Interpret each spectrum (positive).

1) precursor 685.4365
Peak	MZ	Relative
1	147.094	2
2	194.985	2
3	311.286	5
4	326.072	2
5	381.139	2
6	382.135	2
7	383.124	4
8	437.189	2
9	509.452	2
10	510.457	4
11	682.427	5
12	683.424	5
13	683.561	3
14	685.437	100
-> The ion is C42H63NaO4P+. Another ion of the same compound would help confirm this. Elutes at 7.9 min.

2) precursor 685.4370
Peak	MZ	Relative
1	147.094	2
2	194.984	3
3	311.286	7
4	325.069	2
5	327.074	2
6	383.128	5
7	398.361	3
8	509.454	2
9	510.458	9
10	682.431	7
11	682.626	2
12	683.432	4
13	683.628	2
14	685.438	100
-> The ion is C42H63NaO4P+. Another ion of the same compound would help confirm this. Elutes at 7.9 min.

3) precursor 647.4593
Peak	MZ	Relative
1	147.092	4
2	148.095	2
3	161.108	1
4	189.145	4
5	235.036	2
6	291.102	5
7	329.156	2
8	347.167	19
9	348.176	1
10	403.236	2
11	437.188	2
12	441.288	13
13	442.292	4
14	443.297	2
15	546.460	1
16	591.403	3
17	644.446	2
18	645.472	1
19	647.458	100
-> The ion is C42H64O3P+. This scan alone may not settle the call. Elutes at 7.8 min.

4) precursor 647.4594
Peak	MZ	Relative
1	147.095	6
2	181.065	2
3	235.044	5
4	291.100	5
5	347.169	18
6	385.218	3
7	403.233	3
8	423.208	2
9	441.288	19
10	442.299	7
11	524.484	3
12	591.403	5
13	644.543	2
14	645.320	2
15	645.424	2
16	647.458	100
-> The ion is C42H64O3P+. This scan alone may not settle the call. Elutes at 7.6 min.

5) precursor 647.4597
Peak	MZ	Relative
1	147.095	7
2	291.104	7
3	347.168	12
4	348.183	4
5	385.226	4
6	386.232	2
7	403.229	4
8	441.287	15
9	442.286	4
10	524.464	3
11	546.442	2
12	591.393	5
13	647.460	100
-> The ion is C42H64O3P+. This scan alone may not settle the call. Elutes at 7.7 min.

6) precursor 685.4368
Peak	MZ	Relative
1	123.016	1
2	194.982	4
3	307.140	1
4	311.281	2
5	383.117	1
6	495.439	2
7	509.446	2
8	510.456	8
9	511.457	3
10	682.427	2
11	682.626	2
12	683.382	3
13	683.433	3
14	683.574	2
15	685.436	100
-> The ion is C42H63NaO4P+. Another ion of the same compound would help confirm this. Elutes at 7.8 min.

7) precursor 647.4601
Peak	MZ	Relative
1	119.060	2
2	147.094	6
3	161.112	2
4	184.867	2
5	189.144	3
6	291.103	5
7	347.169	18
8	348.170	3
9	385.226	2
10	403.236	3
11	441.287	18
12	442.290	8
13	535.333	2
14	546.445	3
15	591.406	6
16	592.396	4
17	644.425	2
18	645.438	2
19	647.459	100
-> The ion is C42H64O3P+. This scan alone may not settle the call. Elutes at 7.8 min.

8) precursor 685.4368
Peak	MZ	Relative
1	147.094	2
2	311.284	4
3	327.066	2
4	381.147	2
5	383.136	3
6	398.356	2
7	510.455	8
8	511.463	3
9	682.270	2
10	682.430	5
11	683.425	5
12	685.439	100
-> The ion is C42H63NaO4P+. Another ion of the same compound would help confirm this. Elutes at 7.8 min.

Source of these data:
Study organism: Skin microbe isolates
Mass spectrometer: impact HD
Study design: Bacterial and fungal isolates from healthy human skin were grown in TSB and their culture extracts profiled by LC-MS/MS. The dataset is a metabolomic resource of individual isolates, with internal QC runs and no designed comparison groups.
Extract: SPE HLB, 100% MeOH elution
Medium: TSB
Setting: human skin isolate
Material: culture extract of skin isolate
Title: Human Skin Microbiome Isolates
